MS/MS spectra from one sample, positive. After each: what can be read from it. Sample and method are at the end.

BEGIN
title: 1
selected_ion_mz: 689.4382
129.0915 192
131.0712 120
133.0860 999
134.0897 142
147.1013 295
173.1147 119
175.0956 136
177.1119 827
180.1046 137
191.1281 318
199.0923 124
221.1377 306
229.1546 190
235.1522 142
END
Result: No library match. Formula: undetermined. Small ions: 131.0712 C6H11O3+, 129.0915 C7H13O2+. Elutes at 6.9 min.

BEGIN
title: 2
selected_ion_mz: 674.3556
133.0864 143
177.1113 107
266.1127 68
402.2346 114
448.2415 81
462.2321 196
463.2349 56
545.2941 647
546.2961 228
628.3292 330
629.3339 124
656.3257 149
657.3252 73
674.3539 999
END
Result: Ion C31H50N6NaO9+, likely [M+Na]+ of C31H50N6O9; structure open. What was isolated is the M+1 isotope of that ion. Elutes at 6.9 min.

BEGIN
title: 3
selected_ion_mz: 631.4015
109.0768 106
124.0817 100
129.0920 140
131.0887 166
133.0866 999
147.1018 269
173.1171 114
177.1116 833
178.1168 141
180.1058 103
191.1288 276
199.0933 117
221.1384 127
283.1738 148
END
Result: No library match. Formula: undetermined. Small ions: 133.0866 C6H13O3+, 129.0920 C7H13O2+, 109.0768 C6H9N2+. Often a marker: 133.0866 (polyethylene glycol unit); isomers are possible. Elutes at 6.9 min.

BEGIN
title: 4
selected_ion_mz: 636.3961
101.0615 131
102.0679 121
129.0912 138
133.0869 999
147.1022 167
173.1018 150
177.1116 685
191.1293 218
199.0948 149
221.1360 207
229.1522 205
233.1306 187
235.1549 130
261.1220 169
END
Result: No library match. Formula: undetermined. Small ions: 147.1022 C7H15O3+, 133.0869 C6H13O3+. Often a marker: 133.0869 (polyethylene glycol unit); isomers are possible. Elutes at 6.9 min.

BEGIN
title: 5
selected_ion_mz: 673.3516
133.0860 75
177.1129 72
191.1285 24
235.1557 25
244.1309 39
402.2357 64
462.2303 88
473.2764 24
545.2950 208
546.2965 67
628.3280 142
629.3367 51 (C30H48N5NaO8+•)
656.3245 57 (C31H47N5NaO9+ loss of NH3)
673.3514 999 (C31H50N6NaO9+ (precursor))
END
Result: Ion C31H50N6NaO9+, likely [M+Na]+ of C31H50N6O9; structure open. Elutes at 6.9 min.

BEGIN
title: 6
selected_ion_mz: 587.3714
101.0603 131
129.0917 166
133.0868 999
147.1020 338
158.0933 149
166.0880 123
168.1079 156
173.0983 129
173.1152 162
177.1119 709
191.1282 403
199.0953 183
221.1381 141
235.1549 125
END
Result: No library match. Formula: undetermined. Small ions: 147.1020 C7H15O3+, 133.0868 C6H13O3+, 129.0917 C7H13O2+, 101.0603 C5H9O2+. Often a marker: 133.0868 (polyethylene glycol unit); isomers are possible. Elutes at 6.9 min.

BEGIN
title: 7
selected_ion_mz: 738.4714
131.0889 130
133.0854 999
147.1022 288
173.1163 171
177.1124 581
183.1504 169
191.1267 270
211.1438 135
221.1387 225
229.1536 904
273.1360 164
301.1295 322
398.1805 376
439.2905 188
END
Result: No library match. Formula: undetermined. Small ions: 147.1022 C7H15O3+. Elutes at 7.0 min.

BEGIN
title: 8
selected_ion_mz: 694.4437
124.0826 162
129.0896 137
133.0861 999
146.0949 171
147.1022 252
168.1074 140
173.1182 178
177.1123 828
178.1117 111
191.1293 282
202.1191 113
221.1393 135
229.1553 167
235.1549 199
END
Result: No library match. Formula: undetermined. Small ions: 173.1182 C9H17O3+, 147.1022 C7H15O3+. Elutes at 7.0 min.

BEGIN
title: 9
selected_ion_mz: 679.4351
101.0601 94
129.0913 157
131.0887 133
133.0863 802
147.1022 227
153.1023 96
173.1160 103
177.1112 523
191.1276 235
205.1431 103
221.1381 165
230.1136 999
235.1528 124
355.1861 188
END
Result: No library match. Formula: undetermined. Small ions: 147.1022 C7H15O3+, 101.0601 C5H9O2+. Elutes at 7.0 min.

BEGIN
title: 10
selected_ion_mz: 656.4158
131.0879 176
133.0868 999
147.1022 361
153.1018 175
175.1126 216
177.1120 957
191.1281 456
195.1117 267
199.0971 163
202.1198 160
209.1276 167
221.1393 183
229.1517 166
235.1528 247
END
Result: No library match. Formula: undetermined. Small ions: 147.1022 C7H15O3+, 133.0868 C6H13O3+. Often a marker: 133.0868 (polyethylene glycol unit); isomers are possible. Elutes at 7.0 min.

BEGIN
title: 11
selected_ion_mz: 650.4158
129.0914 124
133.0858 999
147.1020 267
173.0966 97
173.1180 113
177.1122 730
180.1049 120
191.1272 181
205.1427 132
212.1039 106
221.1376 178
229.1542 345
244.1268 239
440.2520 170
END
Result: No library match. Formula: undetermined. Small ions: 173.1180 C9H17O3+, 147.1020 C7H15O3+. Elutes at 7.0 min.

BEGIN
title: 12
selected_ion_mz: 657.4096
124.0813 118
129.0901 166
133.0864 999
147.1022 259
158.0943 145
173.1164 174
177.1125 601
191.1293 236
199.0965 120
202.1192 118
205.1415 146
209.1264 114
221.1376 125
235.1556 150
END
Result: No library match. Formula: undetermined. Small ions: 147.1022 C7H15O3+, 133.0864 C6H13O3+. Often a marker: 133.0864 (polyethylene glycol unit); isomers are possible. Elutes at 7.1 min.

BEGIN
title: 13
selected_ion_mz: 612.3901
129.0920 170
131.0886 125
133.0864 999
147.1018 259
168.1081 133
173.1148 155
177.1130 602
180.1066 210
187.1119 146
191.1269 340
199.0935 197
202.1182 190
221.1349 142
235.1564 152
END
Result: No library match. Formula: undetermined. Small ions: 133.0864 C6H13O3+, 129.0920 C7H13O2+. Often a marker: 133.0864 (polyethylene glycol unit); isomers are possible. Elutes at 7.1 min.

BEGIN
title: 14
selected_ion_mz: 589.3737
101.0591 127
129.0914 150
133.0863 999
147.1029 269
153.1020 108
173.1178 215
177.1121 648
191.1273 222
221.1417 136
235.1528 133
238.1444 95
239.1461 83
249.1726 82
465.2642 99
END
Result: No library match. Formula: undetermined. Small ions: 173.1178 C9H17O3+, 129.0914 C7H13O2+. Elutes at 7.1 min.

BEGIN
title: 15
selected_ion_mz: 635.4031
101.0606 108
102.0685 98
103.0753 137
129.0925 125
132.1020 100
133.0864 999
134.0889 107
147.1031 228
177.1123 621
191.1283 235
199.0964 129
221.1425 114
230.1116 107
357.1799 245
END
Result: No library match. Formula: undetermined. Small ions: 133.0864 C6H13O3+, 101.0606 C5H9O2+. Often a marker: 133.0864 (polyethylene glycol unit); isomers are possible. Elutes at 7.1 min.

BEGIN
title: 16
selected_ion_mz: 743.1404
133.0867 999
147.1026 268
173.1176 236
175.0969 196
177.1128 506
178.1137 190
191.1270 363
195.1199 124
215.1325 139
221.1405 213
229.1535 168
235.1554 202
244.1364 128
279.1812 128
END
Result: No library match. Formula: undetermined. Small ions: 147.1026 C7H15O3+, 133.0867 C6H13O3+. Often a marker: 133.0867 (polyethylene glycol unit); isomers are possible. Elutes at 7.1 min.

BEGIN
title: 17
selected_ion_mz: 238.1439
108.0816 35
109.0645 80 (C7H9O+ loss of C6H11NO2)
119.0857 33
136.1118 156 (C9H14N+ loss of C4H6O3)
137.0969 37
148.0753 119 (C9H10NO+ loss of C4H10O2)
150.1279 33
178.1224 999 (C11H16NO+ loss of C2H4O2)
179.1259 128
238.1416 79 (C13H20NO3+ (precursor))
END
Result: Ion C13H20NO3+, likely [M+H]+ of C13H19NO3; structure open. Elutes at 7.2 min.

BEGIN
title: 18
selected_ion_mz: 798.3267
129.0919 33 (C7H13O2+)
133.0862 74 (C6H13O3+)
147.1020 33 (C7H15O3+)
177.1124 59
362.1320 31
372.1552 67
459.1841 544
460.1873 121
528.2068 46
556.1979 40
574.2122 139
575.2132 41
711.2982 64
798.3265 999
END
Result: Ion C35H49N7NaO13+, likely [M+Na]+ of C35H49N7O13; structure open. Another ion of the same compound would help confirm this. Elutes at 7.2 min.

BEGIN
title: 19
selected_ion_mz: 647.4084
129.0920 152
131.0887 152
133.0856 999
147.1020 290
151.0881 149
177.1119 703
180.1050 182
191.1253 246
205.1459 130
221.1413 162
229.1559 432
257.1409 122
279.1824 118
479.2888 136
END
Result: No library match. Formula: undetermined. Small ions: 147.1020 C7H15O3+, 129.0920 C7H13O2+. Elutes at 7.2 min.

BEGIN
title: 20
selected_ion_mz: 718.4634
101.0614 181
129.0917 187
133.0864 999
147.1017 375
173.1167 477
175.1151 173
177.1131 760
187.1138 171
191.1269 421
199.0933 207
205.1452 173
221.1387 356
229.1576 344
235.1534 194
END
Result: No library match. Formula: undetermined. Small ions: 133.0864 C6H13O3+, 129.0917 C7H13O2+. Often a marker: 133.0864 (polyethylene glycol unit); isomers are possible. Elutes at 7.3 min.

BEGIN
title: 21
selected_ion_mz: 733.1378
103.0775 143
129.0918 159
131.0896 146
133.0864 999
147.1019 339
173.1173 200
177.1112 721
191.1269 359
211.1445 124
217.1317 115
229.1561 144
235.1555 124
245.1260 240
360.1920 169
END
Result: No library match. Formula: undetermined. Small ions: 133.0864 C6H13O3+, 129.0918 C7H13O2+. Often a marker: 133.0864 (polyethylene glycol unit); isomers are possible. Elutes at 7.3 min.

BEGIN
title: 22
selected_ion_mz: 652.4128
101.0600 197 (C5H9O2+)
129.0902 394 (C7H13O2+)
133.0852 999 (C6H13O3+)
147.1050 292
171.1010 324 (C9H15O3+)
173.1159 187
177.1147 799 (C11H15NO+•)
180.1051 210
191.1274 329 (C9H19O4+)
205.1409 167
235.1523 237
244.1263 488 (C19H16+•)
421.2384 172
581.3513 204 (C28H53O12+ loss of H9NO3)
END
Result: Tentative composition C28H62NO15+. Elutes at 7.4 min.

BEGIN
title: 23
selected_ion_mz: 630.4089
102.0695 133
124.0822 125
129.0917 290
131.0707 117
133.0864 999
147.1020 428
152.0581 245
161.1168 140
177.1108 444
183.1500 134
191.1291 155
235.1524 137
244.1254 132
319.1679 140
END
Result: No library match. Formula: undetermined. Small ions: 133.0864 C6H13O3+, 129.0917 C7H13O2+. Often a marker: 133.0864 (polyethylene glycol unit); isomers are possible. Elutes at 7.4 min.

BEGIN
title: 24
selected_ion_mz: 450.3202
135.1167 330 (C10H15+)
147.1176 310 (C11H15+)
159.1184 237
161.1323 583 (C12H17+)
175.1503 301
201.1632 385 (C15H21+)
215.1789 248 (C16H23+)
229.1964 267 (C17H25+)
321.2593 593 (C24H33+ loss of C2H11NO5)
322.2645 244
339.2673 976 (C24H35O+ loss of C2H9NO4)
340.2708 330
414.2972 999
415.3019 308
END
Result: Ion formula C26H44NO5+; adduct and structure open. Class: Steroids and steroid derivatives. Elutes at 7.4 min.

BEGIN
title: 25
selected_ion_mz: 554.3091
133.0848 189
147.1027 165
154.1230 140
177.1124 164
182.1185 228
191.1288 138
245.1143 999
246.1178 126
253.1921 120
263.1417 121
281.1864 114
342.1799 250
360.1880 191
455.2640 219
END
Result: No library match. Formula: undetermined. Small ions: 147.1027 C7H15O3+. Elutes at 7.4 min.

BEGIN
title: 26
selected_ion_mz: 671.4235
129.0913 203 (C7H13O2+)
133.0855 999 (C6H13O3+)
147.1040 280
173.1171 220 (C9H17O3+)
175.0938 148
177.1113 563 (C8H17O4+)
187.1343 125
191.1270 183 (C9H19O4+)
205.1455 141
217.1424 118 (C11H21O4+)
221.1394 158 (C10H21O5+)
229.1557 177
473.2743 308
639.3953 171 (C31H59O13+ loss of CH4O)
END
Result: Tentative composition C32H63O14+. Elutes at 7.5 min.
Candidates for C32H62O14 [M+H]+, with the chance of each: C1CCC(OCCOCCOCCOCCOCCOCCOCCOCCOCCOCCOCCOC2CCCCO2)OC1: 14%; something else: 86%

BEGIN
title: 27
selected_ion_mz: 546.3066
116.0728 169
119.0857 999 (C9H11+)
120.0835 156
129.0560 185
132.1016 185
135.0791 275
159.0950 144
193.0966 150
211.1082 160
215.1423 176 (C15H19O+)
233.1330 189 (C18H17+)
245.1172 246 (C15H17O3+)
342.1844 134 (C21H26O4+•)
455.2657 144 (C24H39O8+ loss of C6H5N)
END
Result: Tentative composition C30H44NO8+. This scan alone may not settle the call. Elutes at 7.6 min.

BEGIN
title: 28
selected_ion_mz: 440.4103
102.0928 73
123.1166 41 (C9H15+)
166.0547 39
263.0841 49
283.2623 928 (C18H35O2+ loss of C9H19NO)
284.2680 104
293.1007 39
300.2844 106
301.2906 50
340.3201 999 (C21H42NO2+ loss of C6H12O)
341.3225 319
342.3175 41 (C24H40N+ loss of C3H14O3)
438.1983 83
440.4074 308 (C27H54NO3+ (precursor))
END
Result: Ion C27H54NO3+, likely [M+H]+ of C27H53NO3; structure open. Class: Fatty Acyls. This scan alone may not settle the call. Elutes at 7.8 min.
Candidates for C27H53NO3 [M+H]+, with the chance of each: CCCCCCCCCCCCCCCC(=O)OCCN1C(C)(C)CC(O)CC1(C)C (in silico): 19%; something else: 81%

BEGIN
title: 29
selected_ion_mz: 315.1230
105.0340 455 (C7H5O+ benzoyl)
106.0379 60
149.0599 999 (C9H9O2+ loss of C9H10O3)
150.0622 146
END
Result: [M+H]+ of C18H18O5, probably Diethylene glycol dibenzoate, O=C(OCCOCCOC(=O)c1ccccc1)c1ccccc1. This scan alone may not settle the call. Elutes at 7.9 min.
Candidates for C18H18O5 [M+H]+, with the chance of each: Diethylene glycol dibenzoate, O=C(OCCOCCOC(=O)c1ccccc1)c1ccccc1: 87%; something else: 13%

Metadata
Organism or sample type: Staphylococcus aureus
Mass spectrometer: maXis
This injection: setting: anaerobic; method: C18 reversed phase, maXis Q-TOF, ESI positive; treatment: monoculture; medium: BHI with XAD16; material: culture XAD16 extract; strain: JE2; extract: methanol-water (4:1)
Title: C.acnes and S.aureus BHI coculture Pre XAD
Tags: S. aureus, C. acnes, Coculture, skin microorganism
